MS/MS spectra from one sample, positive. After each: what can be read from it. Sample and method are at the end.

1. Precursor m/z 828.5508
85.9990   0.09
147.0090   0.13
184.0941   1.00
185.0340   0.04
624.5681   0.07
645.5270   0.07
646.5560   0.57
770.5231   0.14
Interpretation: A weak lead: PC 38:6, C46H80NO8P, [M+Na]+. A better scan would help confirm this. Observed at 1398 s.
Peaks: 770.5231: C46H75O7P+• | 185.0340: C6H11NaO3P+ | 184.0941: C7H15NNaO3+ | 85.9990: C4HNNa+

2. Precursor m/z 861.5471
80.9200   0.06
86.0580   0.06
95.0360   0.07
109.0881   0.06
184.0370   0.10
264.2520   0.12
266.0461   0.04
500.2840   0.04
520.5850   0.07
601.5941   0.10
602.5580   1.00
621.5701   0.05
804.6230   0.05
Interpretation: Best ion formula, uncertain: C45H82O13P+. A better scan would help confirm this. Observed at 1399 s.

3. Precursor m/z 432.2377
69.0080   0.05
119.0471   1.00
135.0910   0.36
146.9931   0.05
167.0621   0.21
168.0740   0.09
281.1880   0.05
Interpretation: Not annotated. Observed at 1401 s.

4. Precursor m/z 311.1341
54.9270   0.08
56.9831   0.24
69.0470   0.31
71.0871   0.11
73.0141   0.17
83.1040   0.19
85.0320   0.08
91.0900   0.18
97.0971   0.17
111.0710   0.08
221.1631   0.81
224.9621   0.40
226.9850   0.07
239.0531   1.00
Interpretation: Likely siloxane background ion. A better scan would help confirm this. Observed at 1401 s.

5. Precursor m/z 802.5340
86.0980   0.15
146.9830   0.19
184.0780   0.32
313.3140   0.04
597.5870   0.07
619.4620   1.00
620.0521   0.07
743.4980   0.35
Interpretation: Best ion formula, uncertain: C44H78NNaO8P+. Observed at 1402 s.
Peaks: 146.9830: C4H4O4P+

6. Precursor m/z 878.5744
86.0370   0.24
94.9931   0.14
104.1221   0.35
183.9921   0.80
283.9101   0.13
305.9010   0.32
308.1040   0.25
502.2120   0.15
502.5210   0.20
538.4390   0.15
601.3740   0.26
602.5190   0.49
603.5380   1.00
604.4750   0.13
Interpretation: Best ion formula, uncertain: C45H85NO13P+. A better scan would help confirm this. Observed at 1402 s.

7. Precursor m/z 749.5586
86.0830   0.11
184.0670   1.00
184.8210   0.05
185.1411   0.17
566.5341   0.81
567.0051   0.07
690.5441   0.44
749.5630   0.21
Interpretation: Best ion formula, uncertain: C43H78N2O6P+. Observed at 1402 s.

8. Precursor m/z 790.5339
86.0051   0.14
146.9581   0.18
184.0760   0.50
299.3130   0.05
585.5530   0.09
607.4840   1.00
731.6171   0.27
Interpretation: C43H78NNaO8P+; most likely C43H78NO8P as [M+Na]+. No structure assigned. Likely class: Glycerophospholipids. A better scan would help confirm this. Observed at 1403 s.
Peaks: 184.0760: C12H10NO+

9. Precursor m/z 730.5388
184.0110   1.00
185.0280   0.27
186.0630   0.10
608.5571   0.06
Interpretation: Composition C40H77NO8P+; not identified further. A better scan would help confirm this. Some main peaks are unassigned, so the spectrum may be mixed. Observed at 1403 s.

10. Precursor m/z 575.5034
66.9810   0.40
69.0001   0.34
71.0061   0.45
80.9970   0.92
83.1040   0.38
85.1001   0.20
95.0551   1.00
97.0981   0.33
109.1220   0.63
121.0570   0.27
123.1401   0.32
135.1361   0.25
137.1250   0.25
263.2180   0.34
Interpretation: Composition C37H67O4+; not identified further. A better scan would help confirm this. Observed at 1403 s.

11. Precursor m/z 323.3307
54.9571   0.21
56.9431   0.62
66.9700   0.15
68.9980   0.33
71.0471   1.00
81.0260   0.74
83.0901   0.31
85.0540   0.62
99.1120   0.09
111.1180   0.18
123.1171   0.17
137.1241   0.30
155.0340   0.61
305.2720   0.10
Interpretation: No confident match or formula. Observed at 1403 s.

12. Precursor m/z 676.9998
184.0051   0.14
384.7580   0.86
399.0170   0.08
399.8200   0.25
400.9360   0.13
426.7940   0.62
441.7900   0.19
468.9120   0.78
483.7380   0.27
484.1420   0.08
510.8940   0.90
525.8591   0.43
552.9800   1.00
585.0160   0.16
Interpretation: Likely inorganic or metal-containing ion. Observed at 1403 s.

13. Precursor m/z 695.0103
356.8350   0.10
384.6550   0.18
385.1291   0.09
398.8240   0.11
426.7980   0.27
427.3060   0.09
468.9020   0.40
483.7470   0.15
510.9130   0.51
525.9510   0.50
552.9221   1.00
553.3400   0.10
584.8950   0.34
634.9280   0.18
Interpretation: Likely inorganic or metal-containing ion. Observed at 1403 s.

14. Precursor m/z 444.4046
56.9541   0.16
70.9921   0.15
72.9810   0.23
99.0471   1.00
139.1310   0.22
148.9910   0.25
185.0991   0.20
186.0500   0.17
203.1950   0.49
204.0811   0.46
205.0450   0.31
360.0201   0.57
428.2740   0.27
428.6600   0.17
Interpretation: Composition C26H54NO4+; not identified further. A better scan would help confirm this. Some main peaks are unassigned, so the spectrum may be mixed. Observed at 1404 s.

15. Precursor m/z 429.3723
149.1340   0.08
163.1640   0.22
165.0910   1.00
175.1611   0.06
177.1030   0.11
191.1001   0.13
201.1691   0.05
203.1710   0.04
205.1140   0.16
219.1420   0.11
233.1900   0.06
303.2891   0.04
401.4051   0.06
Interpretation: Best ion formula, uncertain: C29H49O2+. Observed at 1404 s.
Peaks: 233.1900: C16H25O+ | 165.0910: C10H13O2+

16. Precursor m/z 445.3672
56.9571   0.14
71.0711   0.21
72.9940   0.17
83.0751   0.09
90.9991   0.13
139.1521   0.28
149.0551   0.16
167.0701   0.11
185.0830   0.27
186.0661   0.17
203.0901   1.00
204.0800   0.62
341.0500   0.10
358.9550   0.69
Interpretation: Unassigned. Observed at 1404 s.

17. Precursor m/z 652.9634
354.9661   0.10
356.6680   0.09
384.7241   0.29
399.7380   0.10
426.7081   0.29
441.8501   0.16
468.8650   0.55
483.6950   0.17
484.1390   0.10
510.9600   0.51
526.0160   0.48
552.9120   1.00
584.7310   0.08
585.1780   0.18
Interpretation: Likely inorganic or metal-containing ion. Observed at 1405 s.

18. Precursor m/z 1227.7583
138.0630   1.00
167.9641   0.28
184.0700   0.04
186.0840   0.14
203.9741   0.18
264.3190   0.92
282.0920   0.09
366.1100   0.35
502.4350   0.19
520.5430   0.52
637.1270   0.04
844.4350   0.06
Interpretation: C60H111N2O23+; most likely C60H110N2O23 as [M+H]+. No structure assigned. A better scan would help confirm this. Observed at 1407 s.
Ranked candidates for C60H110N2O23 [M+H]+: Gb4Cer d18:1/16:0, CCCCCCCCCCCCCC=CC(O)C(COC1OC(CO)C(OC2OC(CO)C(OC3OC(CO)C(O)C(OC4OC(CO)C(O)C(O)C4NC(C)=O)C3O)C(O)C2O)C(O)C1O)NC(=O)CCCCCCCCCCCCCCC (0.28) | iGb4Cer d18:1/16:0, CCCCCCCCCCCCCC=CC(O)C(COC1OC(CO)C(OC2OC(CO)C(O)C(OC3OC(CO)C(O)C(OC4OC(CO)C(O)C(O)C4NC(C)=O)C3O)C2O)C(O)C1O)NC(=O)CCCCCCCCCCCCCCC (0.05) | iGb4Cer d18:0/16:1, CCCCCCC=CCCCCCCCC(=O)NC(COC1OC(CO)C(OC2OC(CO)C(O)C(OC3OC(CO)C(O)C(OC4OC(CO)C(O)C(O)C4NC(C)=O)C3O)C2O)C(O)C1O)C(O)CCCCCCCCCCCCCCC (0.03) | not listed (0.64)
Peaks: 844.4350: C34H70NO22+ | 502.4350: C33H58O3+•

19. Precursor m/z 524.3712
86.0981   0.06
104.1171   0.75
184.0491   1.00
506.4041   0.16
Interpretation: Composition C26H55NO7P+; not identified further. Likely class: Glycerophospholipids. A better scan would help confirm this. Observed at 1407 s.

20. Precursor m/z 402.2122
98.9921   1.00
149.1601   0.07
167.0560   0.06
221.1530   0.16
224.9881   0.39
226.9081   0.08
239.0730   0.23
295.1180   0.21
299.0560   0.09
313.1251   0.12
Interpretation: Likely siloxane background ion. A better scan would help confirm this. Observed at 1407 s.

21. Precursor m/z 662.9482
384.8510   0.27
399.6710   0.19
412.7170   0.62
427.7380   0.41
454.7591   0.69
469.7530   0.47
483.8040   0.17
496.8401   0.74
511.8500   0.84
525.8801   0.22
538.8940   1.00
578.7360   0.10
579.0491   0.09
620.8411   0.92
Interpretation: Likely inorganic or metal-containing ion. Observed at 1407 s.

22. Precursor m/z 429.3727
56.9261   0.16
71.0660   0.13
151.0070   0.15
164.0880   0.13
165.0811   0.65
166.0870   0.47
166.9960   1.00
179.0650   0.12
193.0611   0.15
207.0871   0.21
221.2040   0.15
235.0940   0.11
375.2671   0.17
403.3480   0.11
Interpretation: Best ion formula, uncertain: C29H49O2+. A better scan would help confirm this. Some main peaks are unassigned, so the spectrum may be mixed. Observed at 1407 s.

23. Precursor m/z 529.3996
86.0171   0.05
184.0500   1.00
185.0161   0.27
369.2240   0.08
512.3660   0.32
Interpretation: Best ion formula, uncertain: C32H53N2O4+. A better scan would help confirm this. Observed at 1407 s.

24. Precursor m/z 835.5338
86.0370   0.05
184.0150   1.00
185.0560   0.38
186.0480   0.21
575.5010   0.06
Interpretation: Best ion formula, uncertain: C43H80O13P+. Observed at 1407 s.
Peaks: 575.5010: C37H67O4+ | 185.0560: C5H14O5P+

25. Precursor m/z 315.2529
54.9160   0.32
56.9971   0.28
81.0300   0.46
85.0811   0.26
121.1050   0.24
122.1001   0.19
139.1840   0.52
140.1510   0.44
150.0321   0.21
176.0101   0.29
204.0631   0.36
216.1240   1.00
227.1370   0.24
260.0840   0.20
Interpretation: Composition C18H35O4+; not identified further. A better scan would help confirm this. Some main peaks are unassigned, so the spectrum may be mixed. Observed at 1407 s.

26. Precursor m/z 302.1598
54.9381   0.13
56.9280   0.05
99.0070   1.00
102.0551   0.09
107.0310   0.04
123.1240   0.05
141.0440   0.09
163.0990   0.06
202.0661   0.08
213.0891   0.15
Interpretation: Best ion formula, uncertain: C14H24NO6+. Observed at 1407 s.
Peaks: 102.0551: C4H8NO2+ | 99.0070: C4H3O3+

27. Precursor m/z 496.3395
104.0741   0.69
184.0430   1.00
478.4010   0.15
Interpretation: Best ion formula, uncertain: C24H51NO7P+. Likely class: Glycerophospholipids. Observed at 1408 s.

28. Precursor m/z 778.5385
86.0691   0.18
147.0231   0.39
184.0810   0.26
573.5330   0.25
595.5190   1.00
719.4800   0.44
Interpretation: Likely the lipid PC 36:6 (C44H76NO8P, [M+H]+). Observed at 1408 s.
Peaks: 595.5190: C37H72O3P+

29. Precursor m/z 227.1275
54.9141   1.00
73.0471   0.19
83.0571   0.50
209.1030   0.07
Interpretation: Composition C12H19O4+; not identified further. A better scan would help confirm this. Some main peaks are unassigned, so the spectrum may be mixed. Observed at 1408 s.

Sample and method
Species: Homo sapiens
MS platform: Orbitrap Eclipse
Material: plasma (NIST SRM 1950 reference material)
Method: MS/MS in quadrupole linear ion trap
Data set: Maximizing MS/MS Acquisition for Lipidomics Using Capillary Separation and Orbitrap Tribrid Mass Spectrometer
Tags: lipidomics, nanoLC, tribrid instrument
